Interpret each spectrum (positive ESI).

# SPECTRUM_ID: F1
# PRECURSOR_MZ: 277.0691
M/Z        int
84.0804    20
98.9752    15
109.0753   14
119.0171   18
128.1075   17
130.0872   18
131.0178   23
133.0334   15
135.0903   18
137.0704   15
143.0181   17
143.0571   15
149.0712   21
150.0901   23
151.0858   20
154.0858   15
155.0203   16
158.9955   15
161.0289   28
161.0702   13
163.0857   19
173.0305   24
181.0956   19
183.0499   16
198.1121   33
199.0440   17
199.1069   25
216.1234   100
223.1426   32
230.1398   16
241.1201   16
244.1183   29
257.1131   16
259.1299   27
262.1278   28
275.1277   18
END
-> Small ions: 84.0804 C5H10N+. Often a marker: 84.0804 (lysine or pipecolate immonium); isomers are possible. No formula scored well. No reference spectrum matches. Eluted at 0.3 min.

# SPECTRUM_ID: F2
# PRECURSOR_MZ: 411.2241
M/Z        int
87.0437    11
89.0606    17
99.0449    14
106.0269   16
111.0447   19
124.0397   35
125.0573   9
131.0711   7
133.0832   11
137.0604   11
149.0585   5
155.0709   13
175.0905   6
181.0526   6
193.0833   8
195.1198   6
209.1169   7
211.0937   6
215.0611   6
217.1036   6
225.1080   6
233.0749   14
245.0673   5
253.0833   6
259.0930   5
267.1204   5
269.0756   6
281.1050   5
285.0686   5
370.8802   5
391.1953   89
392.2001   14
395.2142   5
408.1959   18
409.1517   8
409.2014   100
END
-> Tentative composition C18H35O10+. This ion alone may not settle the call. Eluted at 2.8 min.

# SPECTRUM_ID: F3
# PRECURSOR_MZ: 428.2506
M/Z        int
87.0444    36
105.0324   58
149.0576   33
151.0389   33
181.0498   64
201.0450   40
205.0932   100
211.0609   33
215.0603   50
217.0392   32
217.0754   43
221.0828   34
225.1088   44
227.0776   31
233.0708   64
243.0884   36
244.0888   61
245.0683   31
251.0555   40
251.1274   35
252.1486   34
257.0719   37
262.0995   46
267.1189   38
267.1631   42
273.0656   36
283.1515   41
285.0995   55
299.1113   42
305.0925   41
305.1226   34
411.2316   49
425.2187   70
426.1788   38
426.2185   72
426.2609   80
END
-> Composition C18H38NO10+; not identified further. This scan alone may not settle the call. Much of the strong signal is not assigned to this ion. Eluted at 2.8 min.

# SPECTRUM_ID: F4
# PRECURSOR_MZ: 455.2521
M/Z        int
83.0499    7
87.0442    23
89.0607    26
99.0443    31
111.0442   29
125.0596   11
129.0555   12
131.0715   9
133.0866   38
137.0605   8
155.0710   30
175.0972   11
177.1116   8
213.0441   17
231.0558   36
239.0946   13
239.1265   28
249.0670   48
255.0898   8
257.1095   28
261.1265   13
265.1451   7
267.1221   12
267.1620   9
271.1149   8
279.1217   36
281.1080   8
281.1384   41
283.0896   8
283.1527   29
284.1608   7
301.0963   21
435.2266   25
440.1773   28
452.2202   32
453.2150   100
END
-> Tentative composition C20H39O11+. This scan alone may not settle the call. Much of the strong signal is not assigned to this ion. Eluted at 2.9 min.

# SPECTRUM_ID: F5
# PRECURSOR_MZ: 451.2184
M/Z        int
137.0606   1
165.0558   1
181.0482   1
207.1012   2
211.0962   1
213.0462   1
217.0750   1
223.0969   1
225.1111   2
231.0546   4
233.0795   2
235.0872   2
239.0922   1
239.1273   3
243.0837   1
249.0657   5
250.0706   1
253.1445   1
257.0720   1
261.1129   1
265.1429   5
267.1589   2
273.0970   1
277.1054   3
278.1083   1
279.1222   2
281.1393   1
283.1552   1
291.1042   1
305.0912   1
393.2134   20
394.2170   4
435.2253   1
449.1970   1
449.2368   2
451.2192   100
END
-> Tentative composition C24H32N2NaO5+. Confidence 0.54. Eluted at 3.0 min.
Annotated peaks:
- 451.2192 = precursor
- 249.0657 = C13H10N2NaO2+
- 239.0922 = C12H15O5+
Chance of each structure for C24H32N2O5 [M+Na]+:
- Bedoradrine, CN(C)C(=O)COc1ccc2c(c1)CC(NCC(O)c1ccc(O)c(CCO)c1)CC2, p=0.10
- not listed, p=0.90

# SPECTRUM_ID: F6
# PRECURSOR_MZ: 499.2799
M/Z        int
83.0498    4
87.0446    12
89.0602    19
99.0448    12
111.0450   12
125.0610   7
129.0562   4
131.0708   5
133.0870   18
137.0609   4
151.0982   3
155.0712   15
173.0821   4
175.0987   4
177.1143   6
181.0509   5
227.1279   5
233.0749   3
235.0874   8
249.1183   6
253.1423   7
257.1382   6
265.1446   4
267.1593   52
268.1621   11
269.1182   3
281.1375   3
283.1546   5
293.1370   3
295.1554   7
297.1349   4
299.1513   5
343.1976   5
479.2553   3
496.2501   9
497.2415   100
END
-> Small ions: 89.0602 C4H9O2+, 87.0446 C4H7O2+. Often a marker: 89.0602 (polyethylene glycol unit); isomers are possible. No formula scored well. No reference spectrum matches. Eluted at 3.1 min.

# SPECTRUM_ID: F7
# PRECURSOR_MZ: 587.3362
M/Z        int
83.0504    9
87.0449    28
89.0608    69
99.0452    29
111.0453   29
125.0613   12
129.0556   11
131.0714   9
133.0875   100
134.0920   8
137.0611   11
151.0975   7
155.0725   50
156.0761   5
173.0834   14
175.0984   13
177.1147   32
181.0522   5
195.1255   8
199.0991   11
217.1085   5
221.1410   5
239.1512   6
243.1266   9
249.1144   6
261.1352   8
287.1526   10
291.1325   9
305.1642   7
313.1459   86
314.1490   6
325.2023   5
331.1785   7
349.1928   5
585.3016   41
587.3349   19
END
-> Small ions: 89.0608 C4H9O2+, 87.0449 C4H7O2+. Often a marker: 89.0608 (polyethylene glycol unit); isomers are possible. No formula scored well. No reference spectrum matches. Eluted at 3.3 min.

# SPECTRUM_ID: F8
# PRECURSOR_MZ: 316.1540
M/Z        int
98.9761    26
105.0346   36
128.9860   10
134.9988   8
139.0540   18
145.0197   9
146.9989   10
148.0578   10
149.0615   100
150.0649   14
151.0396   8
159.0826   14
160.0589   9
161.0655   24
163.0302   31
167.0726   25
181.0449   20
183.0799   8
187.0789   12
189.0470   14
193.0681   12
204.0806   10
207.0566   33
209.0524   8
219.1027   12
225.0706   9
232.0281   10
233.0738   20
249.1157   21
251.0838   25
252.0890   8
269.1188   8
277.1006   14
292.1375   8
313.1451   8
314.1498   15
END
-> Tentatively Cephalotaxine, COC1=CC23CCCN2CCc2cc4c(cc2C3C1O)OCO4 (C18H21NO4, [M+H]+). Much of the strong signal is not assigned to this ion. Eluted at 3.3 min.

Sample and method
Source: Homo sapiens
Mass spectrometer: impact
Run details: method: C18 RP-UHPLC, positive mode, Bruker Maxis Impact; material: Urine
Data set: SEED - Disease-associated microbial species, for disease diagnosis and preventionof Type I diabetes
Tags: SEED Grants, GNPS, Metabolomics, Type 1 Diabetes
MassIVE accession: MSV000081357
